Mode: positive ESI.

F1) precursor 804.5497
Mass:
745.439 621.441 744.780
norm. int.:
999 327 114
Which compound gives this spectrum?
Ion formula C44H80NNaO8P+; adduct and structure open. A better scan would help confirm this. Much of the strong signal is not assigned to this ion. Retention time: 17.5 min.

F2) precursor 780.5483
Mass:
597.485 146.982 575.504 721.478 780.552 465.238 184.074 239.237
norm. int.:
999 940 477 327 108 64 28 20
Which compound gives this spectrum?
Likely formula C42H80NO8P ([M+Na]+, ion C42H80NNaO8P+). Class: Glycerophospholipids. (p = 0.83). Retention time: 19.0 min.
Assigned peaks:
  146.982: C2H5NaO4P+
  465.238: C23H39NaO6P+
  575.504: C37H67O4+
  721.478: C39H71NaO8P+ loss of C3H9N
  780.552: C42H80NNaO8P+ (precursor)

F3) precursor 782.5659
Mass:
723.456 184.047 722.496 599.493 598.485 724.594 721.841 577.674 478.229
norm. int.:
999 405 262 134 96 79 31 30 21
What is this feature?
Best ion formula, uncertain: C44H81NO8P+. A better scan would help confirm this. Much of the strong signal is not assigned to this ion. Retention time: 19.0 min.

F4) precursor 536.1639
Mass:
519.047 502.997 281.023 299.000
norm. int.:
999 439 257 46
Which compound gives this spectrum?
Likely siloxane background ion. A better scan would help confirm this. (p = 0.93). Retention time: 18.5 min.

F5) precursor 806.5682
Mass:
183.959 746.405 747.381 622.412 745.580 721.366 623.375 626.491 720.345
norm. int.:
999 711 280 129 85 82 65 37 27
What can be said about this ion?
Best ion formula, uncertain: C46H81NO8P+. A better scan would help confirm this. Much of the strong signal is not assigned to this ion. Retention time: 18.0 min.

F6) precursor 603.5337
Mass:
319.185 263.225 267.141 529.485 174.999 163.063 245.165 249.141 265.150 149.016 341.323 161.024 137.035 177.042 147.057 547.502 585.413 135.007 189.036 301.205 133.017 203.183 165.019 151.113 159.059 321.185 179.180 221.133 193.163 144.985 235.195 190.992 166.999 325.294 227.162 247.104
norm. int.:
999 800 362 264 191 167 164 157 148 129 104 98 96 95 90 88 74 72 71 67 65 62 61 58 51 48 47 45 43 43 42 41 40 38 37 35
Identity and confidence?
Ion formula C39H71O4+; adduct and structure open. A better scan would help confirm this. Much of the strong signal is not assigned to this ion. Retention time: 17.1 min.

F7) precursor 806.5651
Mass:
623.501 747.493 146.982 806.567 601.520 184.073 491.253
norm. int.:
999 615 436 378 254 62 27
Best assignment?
Likely the lipid PC 36:3 (C44H82NO8P, [M+Na]+). (p = 0.84). Retention time: 19.6 min.
Assigned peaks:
  146.982: C2H5NaO4P+
  601.520: C39H69O4+
  747.493: C41H73NaO8P+ loss of C3H9N
  806.567: C44H82NNaO8P+ (precursor)

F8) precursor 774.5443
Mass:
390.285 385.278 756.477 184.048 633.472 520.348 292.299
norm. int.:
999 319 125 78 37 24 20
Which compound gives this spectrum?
Best ion formula, uncertain: C45H77NO7P+. A better scan would help confirm this. Retention time: 19.8 min.

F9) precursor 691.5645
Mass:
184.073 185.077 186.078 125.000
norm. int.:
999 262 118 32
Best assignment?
Likely inorganic or metal-containing ion. A better scan would help confirm this. (p = 0.75). Retention time: 17.2 min.

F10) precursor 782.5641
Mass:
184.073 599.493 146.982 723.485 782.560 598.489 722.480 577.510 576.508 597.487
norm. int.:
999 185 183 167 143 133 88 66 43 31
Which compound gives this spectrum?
Best ion formula, uncertain: C42H82NNaO8P+. (p = 0.64). Retention time: 19.1 min.
Assigned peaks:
  146.982: C2H5NaO4P+
  782.560: C42H82NNaO8P+ (precursor)

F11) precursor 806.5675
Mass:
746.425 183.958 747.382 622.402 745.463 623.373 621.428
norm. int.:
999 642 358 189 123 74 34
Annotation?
Best ion formula, uncertain: C46H81NO8P+. Much of the strong signal is not assigned to this ion. Retention time: 17.8 min.

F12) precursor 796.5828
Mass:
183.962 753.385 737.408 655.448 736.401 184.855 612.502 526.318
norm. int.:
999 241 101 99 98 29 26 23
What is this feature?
Best ion formula, uncertain: C45H83NO8P+. Much of the strong signal is not assigned to this ion. Retention time: 19.8 min.

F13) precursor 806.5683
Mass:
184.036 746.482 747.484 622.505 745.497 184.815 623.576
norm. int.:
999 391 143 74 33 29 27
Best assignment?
Likely formula C46H80NO8P ([M+H]+, ion C46H81NO8P+). (p = 0.79). Retention time: 17.5 min.
Assigned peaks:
  184.036: C4H11NO5P+

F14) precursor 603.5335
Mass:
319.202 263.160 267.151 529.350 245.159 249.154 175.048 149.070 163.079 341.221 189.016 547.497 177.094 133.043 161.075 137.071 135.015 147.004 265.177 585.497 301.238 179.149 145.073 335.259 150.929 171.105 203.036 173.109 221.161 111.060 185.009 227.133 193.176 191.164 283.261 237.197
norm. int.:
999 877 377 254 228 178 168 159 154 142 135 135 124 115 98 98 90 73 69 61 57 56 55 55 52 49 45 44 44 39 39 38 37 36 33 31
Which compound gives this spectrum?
Ion formula C39H71O4+; adduct and structure open. A better scan would help confirm this. Much of the strong signal is not assigned to this ion. Retention time: 17.3 min.

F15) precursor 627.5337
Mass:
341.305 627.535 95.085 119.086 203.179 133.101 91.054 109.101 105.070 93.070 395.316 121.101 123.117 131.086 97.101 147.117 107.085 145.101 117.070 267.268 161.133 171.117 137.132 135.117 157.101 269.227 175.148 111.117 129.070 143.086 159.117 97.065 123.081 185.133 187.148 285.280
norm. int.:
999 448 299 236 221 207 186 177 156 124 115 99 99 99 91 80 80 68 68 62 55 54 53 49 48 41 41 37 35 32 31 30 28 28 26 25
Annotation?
Best ion formula, uncertain: C41H71O4+. Retention time: 17.2 min.
Assigned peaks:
  91.054: C7H7+
  93.070: C7H9+
  95.085: C7H11+
  97.101: C7H13+
  105.070: C8H9+
  107.085: C8H11+
  109.101: C8H13+
  117.070: C9H9+
  119.086: C9H11+
  121.101: C9H13+
  123.117: C9H15+
  131.086: C10H11+
  133.101: C10H13+
  135.117: C10H15+
  137.132: C10H17+
  145.101: C11H13+
  147.117: C11H15+
  157.101: C12H13+
  161.133: C12H17+
  171.117: C13H15+
  175.148: C13H19+
  203.179: C15H23+
  267.268: C18H35O+
  269.227: C20H29+
  341.305: C21H41O3+
  395.316: C24H43O4+
  627.535: C41H71O4+ (precursor)

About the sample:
Organism or sample type: Homo sapiens
MS platform: LTQ Velos ETD
Method: LC-MS/MS lipidomics positive mode
Material: blood plasma
Clinical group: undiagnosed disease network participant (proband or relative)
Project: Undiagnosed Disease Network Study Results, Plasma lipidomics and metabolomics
